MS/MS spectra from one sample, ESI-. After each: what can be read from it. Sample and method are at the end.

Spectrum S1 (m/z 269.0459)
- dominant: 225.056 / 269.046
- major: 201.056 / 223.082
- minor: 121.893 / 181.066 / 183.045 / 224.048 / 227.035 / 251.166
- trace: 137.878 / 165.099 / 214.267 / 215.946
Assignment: Best ion formula, uncertain: C15H9O5-. The call may need more than this one scan. (p = 0.78). Retention time: 68.6 min. Collision energy 35.
Structure candidates for C15H10O5 [M-H]-, most likely first: 3-(2,4-dihydroxyphenyl)-7-hydroxychromen-2-one, O=c1oc2cc(O)ccc2cc1-c1ccc(O)cc1O (in silico): 4%; Pelargonidin, [O-]c1cc2c(O)cc(O)cc2[o+]c1-c1ccc(O)cc1: 3%; 6,8-dihydroxy-3-(4-hydroxyphenyl)isochromen-1-one, O=c1oc(-c2ccc(O)cc2)cc2cc(O)cc(O)c12: 3%; something else: 90%
Annotated peaks: m/z 269.046 C15H9O5- (precursor); m/z 227.035 C13H7O4- loss of C2H2O; m/z 225.056 C14H9O3- loss of CO2; m/z 183.045 C12H7O2- loss of C3H2O3; m/z 181.066 C13H9O- loss of C2O4

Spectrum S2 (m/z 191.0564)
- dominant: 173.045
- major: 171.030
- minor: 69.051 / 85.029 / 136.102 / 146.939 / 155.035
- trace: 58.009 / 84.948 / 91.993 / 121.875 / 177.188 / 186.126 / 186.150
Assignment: [M-H]- of C7H12O6; best candidate, uncertain: Quinic acid, O=C(O)C1(O)CC(O)C(O)C(O)C1. (p = 0.56). Retention time: 68.6 min. Collision energy 35.
Structure candidates for C7H12O6 [M-H]-, most likely first: Quinic acid, O=C(O)C1(O)CC(O)C(O)C(O)C1: 56%; 2-epi-5-epi-valiolone, O=C1CC(O)(CO)C(O)C(O)C1O: 5%; something else: 39%
Annotated peaks: m/z 173.045 C7H9O5- loss of H2O; m/z 155.035 C7H7O4- loss of 2 H2O; m/z 85.029 C4H5O2- loss of C3H6O4

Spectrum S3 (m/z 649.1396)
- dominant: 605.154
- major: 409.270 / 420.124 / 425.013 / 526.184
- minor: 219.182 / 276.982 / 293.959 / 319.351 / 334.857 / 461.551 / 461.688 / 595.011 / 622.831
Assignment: Best ion formula, uncertain: C29H29O17-. This scan alone may not settle the call. Much of the strong signal is not assigned to this ion. Retention time: 68.8 min. Collision energy 35.

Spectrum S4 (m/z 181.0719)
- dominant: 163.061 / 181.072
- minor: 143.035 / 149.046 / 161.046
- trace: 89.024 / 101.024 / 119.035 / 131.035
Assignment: Likely Mannitol, OCC(O)C(O)C(O)C(O)CO or a close isomer (C6H14O6, [M-H]-). (p = 0.89). Retention time: 69.1 min. Collision energy 35.
Structure candidates for C6H14O6 [M-H]-, most likely first: Mannitol, OCC(O)C(O)C(O)C(O)CO: 89%; something else: 11%
Annotated peaks: m/z 181.072 C6H13O6- (precursor); m/z 163.061 C6H11O5- loss of H2O; m/z 149.046 C5H9O5- loss of CH4O; m/z 131.035 C5H7O4- loss of CH6O2

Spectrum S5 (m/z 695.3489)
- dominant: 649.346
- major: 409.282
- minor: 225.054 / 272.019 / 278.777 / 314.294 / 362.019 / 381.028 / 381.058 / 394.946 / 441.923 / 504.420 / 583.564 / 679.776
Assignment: Best ion formula, uncertain: C32H55O16-. (p = 0.57). Retention time: 69.2 min. Collision energy 35.
Annotated peaks: m/z 649.346 C31H53O14- loss of CH2O2; m/z 409.282 C20H41O8-

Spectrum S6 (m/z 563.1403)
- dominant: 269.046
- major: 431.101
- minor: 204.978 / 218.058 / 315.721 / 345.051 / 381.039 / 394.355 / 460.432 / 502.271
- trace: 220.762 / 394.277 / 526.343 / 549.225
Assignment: Likely formula C26H28O14 ([M-H]-, ion C26H27O14-). (p = 0.85). Retention time: 69.4 min. Collision energy 35.
Structure candidates for C26H28O14 [M-H]-, most likely first: Apiin, O=c1cc(-c2ccc(O)cc2)oc2cc(OC3OC(CO)C(O)C(O)C3OC3OCC(O)(CO)C3O)cc(O)c12: 9%; O=c1cc(-c2ccc(O)cc2)oc2cc(OC3OC(CO)C(OC4OCC(O)(CO)C4O)C(O)C3O)cc(O)c12: 5%; O=c1cc(-c2ccc(OC3OC(CO)C(OC4OC(CO)C(O)C4O)C(O)C3O)cc2)oc2cc(O)cc(O)c12: 4%; lucidin 3-O-beta-primveroside, O=C1c2ccccc2C(=O)c2c1cc(OC1OC(COC3OCC(O)C(O)C3O)C(O)C(O)C1O)c(CO)c2O: 4%; O=c1c(-c2ccc(O)cc2)coc2cc(OC3OC(COC4OCC(O)C(O)C4O)C(O)C(O)C3O)cc(O)c12: 3%; something else: 75%
Annotated peaks: m/z 269.046 C15H9O5-

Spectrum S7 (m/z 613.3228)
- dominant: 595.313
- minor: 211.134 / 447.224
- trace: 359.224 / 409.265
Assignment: Losses from the precursor: H2O to 595.313. Tentative formulas, best first: C32H45N4O8- (score 0.12, explains 64%). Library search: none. Retention time: 69.6 min. Collision energy 35.

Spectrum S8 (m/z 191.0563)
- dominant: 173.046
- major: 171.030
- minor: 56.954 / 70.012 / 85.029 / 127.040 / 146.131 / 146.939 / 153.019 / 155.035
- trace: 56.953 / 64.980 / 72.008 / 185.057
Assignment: [M-H]- of C7H12O6; best candidate, uncertain: Quinic acid, O=C(O)C1(O)CC(O)C(O)C(O)C1. (p = 0.56). Retention time: 69.7 min. Collision energy 35.
Structure candidates for C7H12O6 [M-H]-, most likely first: Quinic acid, O=C(O)C1(O)CC(O)C(O)C(O)C1: 56%; 1,2,2,3-tetrahydroxycyclohexane-1-carboxylic acid, O=C(O)C1(O)CCCC(O)C1(O)O: 3%; something else: 41%
Annotated peaks: m/z 173.046 C7H9O5- loss of H2O; m/z 155.035 C7H7O4- loss of 2 H2O; m/z 127.040 C6H7O3- loss of CH2O2 + H2O; m/z 85.029 C4H5O2- loss of C3H6O4

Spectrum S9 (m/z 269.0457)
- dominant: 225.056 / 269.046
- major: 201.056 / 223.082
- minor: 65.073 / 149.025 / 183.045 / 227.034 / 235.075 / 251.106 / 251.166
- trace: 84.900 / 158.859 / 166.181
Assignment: Best ion formula, uncertain: C15H9O5-. The call may need more than this one scan. (p = 0.83). Retention time: 69.9 min. Collision energy 35.
Structure candidates for C15H10O5 [M-H]-, most likely first: 3-(2,4-dihydroxyphenyl)-7-hydroxychromen-2-one, O=c1oc2cc(O)ccc2cc1-c1ccc(O)cc1O (in silico): 4%; Pelargonidin, [O-]c1cc2c(O)cc(O)cc2[o+]c1-c1ccc(O)cc1: 3%; 6,8-dihydroxy-3-(4-hydroxyphenyl)isochromen-1-one, O=c1oc(-c2ccc(O)cc2)cc2cc(O)cc(O)c12: 3%; something else: 90%
Annotated peaks: m/z 269.046 C15H9O5- (precursor); m/z 227.034 C13H7O4- loss of C2H2O; m/z 225.056 C14H9O3- loss of CO2; m/z 183.045 C12H7O2- loss of C3H2O3; m/z 149.025 C8H5O3- loss of C7H4O2

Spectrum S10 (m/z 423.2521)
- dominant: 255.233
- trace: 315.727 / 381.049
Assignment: Best ion formula, uncertain: C20H40O7P-. This scan alone may not settle the call. (p = 0.74). Retention time: 70.0 min. Collision energy 35.
Structure candidates for C20H41O7P [M-H]-, most likely first: CCCCCCCCCCCCCCCC(=O)OCC(O)COP(=O)(O)OC: 11%; something else: 89%
Annotated peaks: m/z 255.233 C16H31O2- loss of C4H9O5P

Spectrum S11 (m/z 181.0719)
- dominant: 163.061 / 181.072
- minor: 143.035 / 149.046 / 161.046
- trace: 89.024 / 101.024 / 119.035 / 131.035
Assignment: Likely Mannitol, OCC(O)C(O)C(O)C(O)CO or a close isomer (C6H14O6, [M-H]-). (p = 0.89). Retention time: 70.1 min. Collision energy 35.
Structure candidates for C6H14O6 [M-H]-, most likely first: Mannitol, OCC(O)C(O)C(O)C(O)CO: 89%; something else: 11%
Annotated peaks: m/z 181.072 C6H13O6- (precursor); m/z 163.061 C6H11O5- loss of H2O; m/z 149.046 C5H9O5- loss of CH4O; m/z 131.035 C5H7O4- loss of CH6O2; m/z 89.024 C3H5O3- loss of C3H8O3

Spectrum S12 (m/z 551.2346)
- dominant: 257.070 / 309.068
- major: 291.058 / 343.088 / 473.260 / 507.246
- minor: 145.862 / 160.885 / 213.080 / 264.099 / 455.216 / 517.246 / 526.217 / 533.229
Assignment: Losses from the precursor: H2S to 517.246, CO2 to 507.246. Formula: undetermined. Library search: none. Retention time: 70.4 min. Collision energy 35.

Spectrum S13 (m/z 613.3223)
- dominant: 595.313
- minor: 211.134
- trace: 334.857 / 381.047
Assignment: Best ion formula, uncertain: C31H49O12-. (p = 0.75). Retention time: 70.4 min. Collision energy 35.
Annotated peaks: m/z 595.313 C31H47O11- loss of H2O; m/z 211.134 C12H19O3-

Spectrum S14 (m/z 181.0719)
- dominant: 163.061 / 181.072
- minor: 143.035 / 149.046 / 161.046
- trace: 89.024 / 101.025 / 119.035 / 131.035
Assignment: Likely Mannitol, OCC(O)C(O)C(O)C(O)CO or a close isomer (C6H14O6, [M-H]-). (p = 0.89). Retention time: 71.0 min. Collision energy 35.
Structure candidates for C6H14O6 [M-H]-, most likely first: Mannitol, OCC(O)C(O)C(O)C(O)CO: 89%; something else: 11%
Annotated peaks: m/z 181.072 C6H13O6- (precursor); m/z 163.061 C6H11O5- loss of H2O; m/z 149.046 C5H9O5- loss of CH4O; m/z 131.035 C5H7O4- loss of CH6O2; m/z 89.024 C3H5O3- loss of C3H8O3

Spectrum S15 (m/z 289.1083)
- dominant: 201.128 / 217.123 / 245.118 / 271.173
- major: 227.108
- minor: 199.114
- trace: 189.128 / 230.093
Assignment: Likely formula C16H18O5 ([M-H]-, ion C16H17O5-). (p = 0.84). Retention time: 71.1 min. Collision energy 35.
Structure candidates for C16H18O5 [M-H]-, most likely first: Yukonin, CC12CCCC3(C)C4=CC(=O)OC(O)C4=CC(OC1=O)C23: 10%; C=C1C(=O)OC2C1CCCC1(C)OC13C=CC(=O)OC23C: 4%; something else: 86%
Annotated peaks: m/z 245.118 C15H17O3- loss of CO2; m/z 227.108 C15H15O2- loss of CH2O3; m/z 217.123 C14H17O2- loss of C2O3; m/z 201.128 C14H17O- loss of C2O4; m/z 199.114 C14H15O- loss of C2H2O4

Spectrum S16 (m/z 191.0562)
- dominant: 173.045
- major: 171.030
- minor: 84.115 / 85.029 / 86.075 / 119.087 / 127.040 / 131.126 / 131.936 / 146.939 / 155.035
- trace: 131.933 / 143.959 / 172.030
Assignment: [M-H]- of C7H12O6; best candidate, uncertain: Quinic acid, O=C(O)C1(O)CC(O)C(O)C(O)C1. (p = 0.56). Retention time: 71.2 min. Collision energy 35.
Structure candidates for C7H12O6 [M-H]-, most likely first: Quinic acid, O=C(O)C1(O)CC(O)C(O)C(O)C1: 56%; 2-epi-5-epi-valiolone, O=C1CC(O)(CO)C(O)C(O)C1O: 6%; something else: 38%
Annotated peaks: m/z 173.045 C7H9O5- loss of H2O; m/z 155.035 C7H7O4- loss of 2 H2O; m/z 127.040 C6H7O3- loss of CH2O2 + H2O; m/z 85.029 C4H5O2- loss of C3H6O4

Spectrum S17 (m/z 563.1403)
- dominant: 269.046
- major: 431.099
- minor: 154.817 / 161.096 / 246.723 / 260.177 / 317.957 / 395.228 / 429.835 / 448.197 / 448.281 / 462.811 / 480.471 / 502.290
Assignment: Best ion formula, uncertain: C26H27O14-. (p = 0.81). Retention time: 71.4 min. Collision energy 35.
Annotated peaks: m/z 431.099 C21H19O10- loss of C5H8O4; m/z 269.046 C15H9O5-

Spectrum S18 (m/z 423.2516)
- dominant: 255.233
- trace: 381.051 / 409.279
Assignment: Best ion formula, uncertain: C20H40O7P-. (p = 0.52). Retention time: 71.8 min. Collision energy 35.
Structure candidates for C20H41O7P [M-H]-, most likely first: CCCCCCCCCCCCCCCC(=O)OCC(O)COP(=O)(O)OC: 39%; something else: 61%
Annotated peaks: m/z 255.233 C16H31O2- loss of C4H9O5P

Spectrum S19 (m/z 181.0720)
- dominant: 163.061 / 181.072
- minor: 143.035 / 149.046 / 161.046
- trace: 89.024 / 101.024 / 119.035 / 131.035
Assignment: Likely Mannitol, OCC(O)C(O)C(O)C(O)CO or a close isomer (C6H14O6, [M-H]-). (p = 0.89). Retention time: 72.3 min. Collision energy 35.
Structure candidates for C6H14O6 [M-H]-, most likely first: Mannitol, OCC(O)C(O)C(O)C(O)CO: 89%; something else: 11%
Annotated peaks: m/z 181.072 C6H13O6- (precursor); m/z 163.061 C6H11O5- loss of H2O; m/z 149.046 C5H9O5- loss of CH4O; m/z 131.035 C5H7O4- loss of CH6O2

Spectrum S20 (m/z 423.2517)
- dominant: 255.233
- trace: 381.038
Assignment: Tentative formulas, best first: C20H40O7P- (score 0.87, explains 52%). Top candidate: [M-H]- of C20H41O7P. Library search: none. Retention time: 72.6 min. Collision energy 35.

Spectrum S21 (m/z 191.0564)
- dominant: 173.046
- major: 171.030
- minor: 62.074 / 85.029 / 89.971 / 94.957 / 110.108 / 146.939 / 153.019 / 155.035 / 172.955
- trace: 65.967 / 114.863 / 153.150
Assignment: [M-H]- of C7H12O6; best candidate, uncertain: Quinic acid, O=C(O)C1(O)CC(O)C(O)C(O)C1. (p = 0.56). Retention time: 72.7 min. Collision energy 35.
Structure candidates for C7H12O6 [M-H]-, most likely first: Quinic acid, O=C(O)C1(O)CC(O)C(O)C(O)C1: 56%; 2-epi-5-epi-valiolone, O=C1CC(O)(CO)C(O)C(O)C1O: 6%; something else: 38%
Annotated peaks: m/z 173.046 C7H9O5- loss of H2O; m/z 155.035 C7H7O4- loss of 2 H2O; m/z 85.029 C4H5O2- loss of C3H6O4

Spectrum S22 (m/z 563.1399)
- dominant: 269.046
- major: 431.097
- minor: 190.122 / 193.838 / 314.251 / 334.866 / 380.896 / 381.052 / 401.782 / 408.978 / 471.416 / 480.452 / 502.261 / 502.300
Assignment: Best ion formula, uncertain: C26H27O14-. (p = 0.85). Retention time: 72.9 min. Collision energy 35.
Structure candidates for C26H28O14 [M-H]-, most likely first: Apiin, O=c1cc(-c2ccc(O)cc2)oc2cc(OC3OC(CO)C(O)C(O)C3OC3OCC(O)(CO)C3O)cc(O)c12: 8%; O=c1cc(-c2ccc(O)cc2)oc2cc(OC3OC(CO)C(OC4OCC(O)(CO)C4O)C(O)C3O)cc(O)c12: 5%; O=c1cc(OC2OC(CO)C(O)C(O)C2OC2OCC(O)(CO)C2O)cc2oc(-c3ccc(O)cc3)cc(O)c1-2: 4%; O=c1cc(-c2ccc(OC3OC(CO)C(OC4OC(CO)C(O)C4O)C(O)C3O)cc2)oc2cc(O)cc(O)c12: 4%; lucidin 3-O-beta-primveroside, O=C1c2ccccc2C(=O)c2c1cc(OC1OC(COC3OCC(O)C(O)C3O)C(O)C(O)C1O)c(CO)c2O: 3%; something else: 76%
Annotated peaks: m/z 431.097 C21H19O10- loss of C5H8O4; m/z 269.046 C15H9O5-

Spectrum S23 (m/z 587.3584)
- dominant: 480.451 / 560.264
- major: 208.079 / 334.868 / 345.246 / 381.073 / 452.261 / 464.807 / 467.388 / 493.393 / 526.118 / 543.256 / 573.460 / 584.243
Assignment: Best ion formula, uncertain: C34H51O8-. Much of the strong signal is not assigned to this ion. Retention time: 74.6 min. Collision energy 35.

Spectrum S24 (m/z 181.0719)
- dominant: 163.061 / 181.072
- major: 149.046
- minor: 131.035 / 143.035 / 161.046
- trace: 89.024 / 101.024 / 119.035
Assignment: Likely Mannitol, OCC(O)C(O)C(O)C(O)CO or a close isomer (C6H14O6, [M-H]-). Class: Organooxygen compounds. (p = 0.89). Retention time: 74.7 min. Collision energy 35.
Structure candidates for C6H14O6 [M-H]-, most likely first: Mannitol, OCC(O)C(O)C(O)C(O)CO: 89%; something else: 11%
Annotated peaks: m/z 181.072 C6H13O6- (precursor); m/z 163.061 C6H11O5- loss of H2O; m/z 149.046 C5H9O5- loss of CH4O; m/z 131.035 C5H7O4- loss of CH6O2; m/z 119.035 C4H7O4- loss of C2H6O2

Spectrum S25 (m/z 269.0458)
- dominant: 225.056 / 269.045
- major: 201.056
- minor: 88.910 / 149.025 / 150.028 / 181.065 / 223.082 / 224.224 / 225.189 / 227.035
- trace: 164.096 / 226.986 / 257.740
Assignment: Likely formula C15H10O5 ([M-H]-, ion C15H9O5-). (p = 0.89). Retention time: 74.8 min. Collision energy 35.
Structure candidates for C15H10O5 [M-H]-, most likely first: 2'-Hydroxydaidzein, O=c1c(-c2ccc(O)cc2O)coc2cc(O)ccc12: 23%; 3,5,7-trihydroxy-2-(4-hydroxyphenyl)inden-1-one, O=C1C(c2ccc(O)cc2)=C(O)c2cc(O)cc(O)c21: 7%; Apigenin, O=c1cc(-c2ccc(O)cc2)oc2cc(O)cc(O)c12: 7%; something else: 63%
Annotated peaks: m/z 269.045 C15H9O5- (precursor); m/z 227.035 C13H7O4- loss of C2H2O; m/z 225.056 C14H9O3- loss of CO2; m/z 181.065 C13H9O- loss of C2O4; m/z 149.025 C8H5O3- loss of C7H4O2

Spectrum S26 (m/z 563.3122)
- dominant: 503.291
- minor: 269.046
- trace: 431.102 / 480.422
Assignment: Losses from the precursor: C2H4O2 to 503.291. Tentative formulas, best first: C33H43N2O6- (score 0.51, explains 77%). Top candidate: [M-H]- of C33H44N2O6. Assuming C33H43N2O6-: peaks explained: 503.291 C31H39N2O4-, 269.046 C15H9O5-. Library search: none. Retention time: 75.3 min. Collision energy 35.

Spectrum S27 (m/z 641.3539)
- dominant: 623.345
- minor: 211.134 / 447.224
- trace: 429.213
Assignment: Best ion formula, uncertain: C33H53O12-. (p = 0.66). Retention time: 75.6 min. Collision energy 35.
Annotated peaks: m/z 623.345 C33H51O11- loss of H2O; m/z 447.224 C21H35O10- loss of C12H18O2; m/z 211.134 C12H19O3-

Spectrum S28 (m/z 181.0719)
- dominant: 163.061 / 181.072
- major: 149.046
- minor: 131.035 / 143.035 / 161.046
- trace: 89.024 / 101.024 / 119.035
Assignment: Likely Mannitol, OCC(O)C(O)C(O)C(O)CO or a close isomer (C6H14O6, [M-H]-). Class: Organooxygen compounds. (p = 0.89). Retention time: 75.8 min. Collision energy 35.
Structure candidates for C6H14O6 [M-H]-, most likely first: Mannitol, OCC(O)C(O)C(O)C(O)CO: 89%; something else: 11%
Annotated peaks: m/z 181.072 C6H13O6- (precursor); m/z 163.061 C6H11O5- loss of H2O; m/z 149.046 C5H9O5- loss of CH4O; m/z 131.035 C5H7O4- loss of CH6O2; m/z 119.035 C4H7O4- loss of C2H6O2; m/z 89.024 C3H5O3- loss of C3H8O3

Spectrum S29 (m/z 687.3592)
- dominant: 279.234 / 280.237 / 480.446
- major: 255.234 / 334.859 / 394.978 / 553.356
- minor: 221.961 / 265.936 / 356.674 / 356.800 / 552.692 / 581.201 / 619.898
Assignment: Best ion formula, uncertain: C34H55O14-. Much of the strong signal is not assigned to this ion. Retention time: 76.7 min. Collision energy 35.

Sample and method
Listed for the study as a whole: Petroselinum crispum, blank sample
Instrument: LTQ-FT (Thermo Fisher Scientific)
This injection: cultivar: Paramount; treatment: greenhouse grown, 15N labeled; tissue: shoot; organism: Petroselinum crispum
Title: LC-MS analysis of parsley
